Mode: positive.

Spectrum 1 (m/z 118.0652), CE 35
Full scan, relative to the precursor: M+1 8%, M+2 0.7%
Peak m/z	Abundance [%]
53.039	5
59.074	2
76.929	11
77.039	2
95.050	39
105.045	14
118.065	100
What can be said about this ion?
Tentative composition C8H8N+. Retention 11.0 min.

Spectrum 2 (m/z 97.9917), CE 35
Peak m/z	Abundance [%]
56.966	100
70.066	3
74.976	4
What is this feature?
Reads as inorganic or metal-containing ion. Retention 11.0 min.

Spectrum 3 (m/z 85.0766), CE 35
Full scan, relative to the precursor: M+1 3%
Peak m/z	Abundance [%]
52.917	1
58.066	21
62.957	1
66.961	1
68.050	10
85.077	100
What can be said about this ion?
Precursor loses NH3 to 68.050, HCN to 58.066. Retention 11.0 min.

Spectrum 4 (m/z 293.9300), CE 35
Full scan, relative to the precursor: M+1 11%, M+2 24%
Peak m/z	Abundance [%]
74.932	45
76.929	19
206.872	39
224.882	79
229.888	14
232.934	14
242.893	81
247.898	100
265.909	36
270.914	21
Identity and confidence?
Reads as inorganic or metal-containing ion. Retention 11.1 min.

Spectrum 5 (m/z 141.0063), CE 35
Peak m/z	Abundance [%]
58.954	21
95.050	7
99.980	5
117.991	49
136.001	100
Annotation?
Probably not a sample metabolite as such: magnesium adduct ion, MgC4H6N2Cl+. The spectrum may be mixed. Retention 11.1 min.

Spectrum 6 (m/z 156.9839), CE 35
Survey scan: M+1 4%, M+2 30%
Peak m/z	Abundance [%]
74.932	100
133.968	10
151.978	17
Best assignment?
Reads as inorganic or metal-containing ion. Retention 11.1 min.

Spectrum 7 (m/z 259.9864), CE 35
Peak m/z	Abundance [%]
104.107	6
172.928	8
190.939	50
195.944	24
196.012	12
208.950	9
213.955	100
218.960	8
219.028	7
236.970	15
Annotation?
Reads as inorganic or metal-containing ion. Retention 11.2 min.

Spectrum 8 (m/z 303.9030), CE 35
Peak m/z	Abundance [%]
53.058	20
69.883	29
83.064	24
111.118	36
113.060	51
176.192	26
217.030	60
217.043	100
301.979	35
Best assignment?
Not annotated. Retention 11.2 min.

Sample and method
Mass spectrometer: Q Exactive
Study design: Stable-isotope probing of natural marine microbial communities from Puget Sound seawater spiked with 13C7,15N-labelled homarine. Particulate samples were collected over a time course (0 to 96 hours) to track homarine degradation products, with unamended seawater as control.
Run details: run type: pooled QC; method: HILIC positive mode DDA; material: Marine particulate matter; chromatography: HILIC; SeQuant ZIC- pHILIC (150 x 2.1mm,5um)
Data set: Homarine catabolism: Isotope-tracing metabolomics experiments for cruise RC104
